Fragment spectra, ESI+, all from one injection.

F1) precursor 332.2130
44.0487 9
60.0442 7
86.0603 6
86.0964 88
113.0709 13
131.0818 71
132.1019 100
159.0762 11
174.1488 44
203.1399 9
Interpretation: Small ions: 113.0709 C5H9N2O+, 86.0964 C5H12N+, 86.0603 C4H8NO+, 60.0442 C2H6NO+, 44.0487 C2H6N+. Retention time: 3.4 min.

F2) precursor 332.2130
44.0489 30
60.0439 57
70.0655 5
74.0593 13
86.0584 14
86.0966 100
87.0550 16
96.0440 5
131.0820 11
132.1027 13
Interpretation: Small ions: 132.1027 C6H14NO2+, 87.0550 C3H7N2O+, 86.0966 C5H12N+, 74.0593 C3H8NO+, 70.0655 C4H8N+, 60.0439 C2H6NO+, 44.0489 C2H6N+. Retention time: 3.4 min.

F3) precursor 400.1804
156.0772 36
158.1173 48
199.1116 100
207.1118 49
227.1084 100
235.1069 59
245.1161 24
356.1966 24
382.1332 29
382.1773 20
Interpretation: No annotation. Retention time: 3.4 min.

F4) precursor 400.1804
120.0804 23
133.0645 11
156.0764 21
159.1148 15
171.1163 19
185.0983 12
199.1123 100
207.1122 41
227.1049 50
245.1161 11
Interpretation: Small ions: 171.1163 C13H15+, 120.0804 C8H10N+. Retention time: 3.4 min.

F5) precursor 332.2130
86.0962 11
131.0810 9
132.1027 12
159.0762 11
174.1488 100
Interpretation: Small ions: 132.1027 C6H14NO2+, 131.0810 C5H11N2O2+, 86.0962 C5H12N+. Retention time: 3.4 min.

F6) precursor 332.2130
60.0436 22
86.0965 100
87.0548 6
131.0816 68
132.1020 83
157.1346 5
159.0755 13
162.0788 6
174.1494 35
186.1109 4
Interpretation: Small ions: 87.0548 C3H7N2O+, 86.0965 C5H12N+, 60.0436 C2H6NO+. Retention time: 3.4 min.

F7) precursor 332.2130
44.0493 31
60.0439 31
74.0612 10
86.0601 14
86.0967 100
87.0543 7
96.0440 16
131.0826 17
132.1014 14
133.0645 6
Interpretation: Small ions: 87.0543 C3H7N2O+, 86.0967 C5H12N+, 86.0601 C4H8NO+, 60.0439 C2H6NO+, 44.0493 C2H6N+. Retention time: 3.4 min.

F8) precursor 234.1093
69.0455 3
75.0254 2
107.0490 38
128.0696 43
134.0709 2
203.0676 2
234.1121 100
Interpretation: Ion C13H16NO3+, likely [M+H]+ of C13H15NO3; structure open. Retention time: 3.4 min.
Peak assignments: 107.0490 C7H7O+; 128.0696 C6H10NO2+; 234.1121 precursor

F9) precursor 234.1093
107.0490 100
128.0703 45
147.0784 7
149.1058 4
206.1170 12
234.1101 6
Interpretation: Ion C13H16NO3+, likely [M+H]+ of C13H15NO3; structure open. Retention time: 3.4 min.
Peak assignments: 107.0490 C7H7O+; 128.0703 C6H10NO2+; 206.1170 C12H16NO2+ (loss of CO); 234.1101 precursor

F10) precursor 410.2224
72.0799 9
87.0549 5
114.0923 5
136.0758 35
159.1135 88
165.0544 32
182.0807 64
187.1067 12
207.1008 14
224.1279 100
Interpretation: Small ions: 136.0758 C8H10NO+, 72.0799 C4H10N+. Retention time: 3.4 min.

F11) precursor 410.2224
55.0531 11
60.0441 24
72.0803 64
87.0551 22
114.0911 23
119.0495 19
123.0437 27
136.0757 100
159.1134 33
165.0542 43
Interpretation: Small ions: 87.0551 C3H7N2O+, 72.0803 C4H10N+, 60.0441 C2H6NO+, 55.0531 C4H7+. Retention time: 3.4 min.

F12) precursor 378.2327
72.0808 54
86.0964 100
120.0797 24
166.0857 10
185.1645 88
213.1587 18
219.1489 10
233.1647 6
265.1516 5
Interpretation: Small ions: 86.0964 C5H12N+, 72.0808 C4H10N+. Retention time: 3.4 min.

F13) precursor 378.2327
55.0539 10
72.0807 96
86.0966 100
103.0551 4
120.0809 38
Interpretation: Small ions: 120.0809 C8H10N+, 86.0966 C5H12N+, 72.0807 C4H10N+, 55.0539 C4H7+. Retention time: 3.4 min.

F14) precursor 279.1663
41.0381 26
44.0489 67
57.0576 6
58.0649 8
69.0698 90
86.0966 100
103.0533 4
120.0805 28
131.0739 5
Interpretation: Small ions: 86.0966 C5H12N+, 69.0698 C5H9+, 58.0649 C3H8N+, 44.0489 C2H6N+, 41.0381 C3H5+. Retention time: 3.4 min.

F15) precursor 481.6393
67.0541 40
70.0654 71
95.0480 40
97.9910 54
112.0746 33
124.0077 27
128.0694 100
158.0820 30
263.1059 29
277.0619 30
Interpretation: Small ions: 70.0654 C4H8N+, 67.0541 C5H7+. Retention time: 3.4 min.

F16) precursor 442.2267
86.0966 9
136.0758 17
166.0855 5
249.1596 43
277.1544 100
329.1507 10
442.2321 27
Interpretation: Small ions: 136.0758 C8H10NO+, 86.0966 C5H12N+. Retention time: 3.4 min.

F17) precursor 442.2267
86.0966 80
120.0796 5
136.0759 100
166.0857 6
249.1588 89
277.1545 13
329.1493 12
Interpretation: Small ions: 136.0759 C8H10NO+, 86.0966 C5H12N+. Retention time: 3.4 min.

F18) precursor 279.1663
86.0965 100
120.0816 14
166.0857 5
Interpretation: Small ions: 120.0816 C8H10N+, 86.0965 C5H12N+. Retention time: 3.4 min.

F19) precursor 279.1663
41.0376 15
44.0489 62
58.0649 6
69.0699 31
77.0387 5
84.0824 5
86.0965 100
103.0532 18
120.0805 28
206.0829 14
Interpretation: Small ions: 86.0965 C5H12N+, 69.0699 C5H9+, 58.0649 C3H8N+, 44.0489 C2H6N+, 41.0376 C3H5+. Retention time: 3.4 min.

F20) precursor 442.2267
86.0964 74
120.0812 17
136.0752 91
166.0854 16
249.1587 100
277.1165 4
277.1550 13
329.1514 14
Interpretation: Small ions: 120.0812 C8H10N+, 86.0964 C5H12N+. Retention time: 3.5 min.

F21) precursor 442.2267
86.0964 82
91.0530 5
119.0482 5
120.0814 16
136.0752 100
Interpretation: Small ions: 120.0814 C8H10N+, 86.0964 C5H12N+. Retention time: 3.5 min.

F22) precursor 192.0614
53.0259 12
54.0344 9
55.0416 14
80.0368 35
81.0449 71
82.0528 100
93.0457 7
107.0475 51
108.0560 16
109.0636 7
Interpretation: Small ions: 54.0344 C3H4N+. Tentative formulas, best first: C5H10N3O5+ (score 0.18, explains 85%). Retention time: 3.5 min.

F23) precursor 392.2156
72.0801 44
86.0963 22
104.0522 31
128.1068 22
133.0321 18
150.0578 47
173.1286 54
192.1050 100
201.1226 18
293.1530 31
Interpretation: Small ions: 86.0963 C5H12N+, 72.0801 C4H10N+. Retention time: 3.5 min.

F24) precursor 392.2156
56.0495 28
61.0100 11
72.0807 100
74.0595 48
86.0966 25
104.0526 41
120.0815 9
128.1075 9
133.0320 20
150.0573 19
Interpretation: Small ions: 128.1075 C7H14NO+, 120.0815 C8H10N+, 86.0966 C5H12N+, 74.0595 C3H8NO+, 72.0807 C4H10N+, 56.0495 C3H6N+. Retention time: 3.6 min.

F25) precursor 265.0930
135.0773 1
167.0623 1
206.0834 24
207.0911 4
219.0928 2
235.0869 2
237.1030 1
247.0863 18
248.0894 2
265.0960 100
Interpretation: Probably not a sample metabolite as such: calcium adduct ion, CaC13H21OS+. Retention time: 3.6 min.

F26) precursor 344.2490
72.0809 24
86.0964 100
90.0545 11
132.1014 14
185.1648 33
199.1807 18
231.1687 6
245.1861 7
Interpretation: Small ions: 90.0545 C3H8NO2+, 86.0964 C5H12N+, 72.0809 C4H10N+. Retention time: 3.6 min.

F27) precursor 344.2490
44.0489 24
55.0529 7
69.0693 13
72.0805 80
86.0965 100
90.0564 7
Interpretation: Small ions: 86.0965 C5H12N+, 72.0805 C4H10N+, 69.0693 C5H9+, 44.0489 C2H6N+. Retention time: 3.6 min.

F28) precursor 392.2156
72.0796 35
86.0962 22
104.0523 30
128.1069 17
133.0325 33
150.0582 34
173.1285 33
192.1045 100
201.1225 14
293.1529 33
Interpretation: Small ions: 86.0962 C5H12N+, 72.0796 C4H10N+. Retention time: 3.6 min.

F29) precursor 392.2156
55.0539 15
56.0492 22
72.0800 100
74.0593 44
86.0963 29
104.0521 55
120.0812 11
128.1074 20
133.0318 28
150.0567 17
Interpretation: Small ions: 128.1074 C7H14NO+, 120.0812 C8H10N+, 86.0963 C5H12N+, 74.0593 C3H8NO+, 72.0800 C4H10N+, 56.0492 C3H6N+, 55.0539 C4H7+. Retention time: 3.6 min.

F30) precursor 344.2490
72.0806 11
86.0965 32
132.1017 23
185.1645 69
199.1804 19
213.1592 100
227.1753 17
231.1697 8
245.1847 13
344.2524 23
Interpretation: Small ions: 86.0965 C5H12N+, 72.0806 C4H10N+. Retention time: 3.6 min.

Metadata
Organism: Penicillium atrosanguineum
Acquired on: 6545 Q-TOF LC/MS
Preparation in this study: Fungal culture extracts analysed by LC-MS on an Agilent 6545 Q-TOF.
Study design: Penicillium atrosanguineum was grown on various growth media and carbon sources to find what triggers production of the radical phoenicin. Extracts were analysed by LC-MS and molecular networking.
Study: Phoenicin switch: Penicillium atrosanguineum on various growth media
Keywords: Penicillium, atrosanguineum, carbon-sources
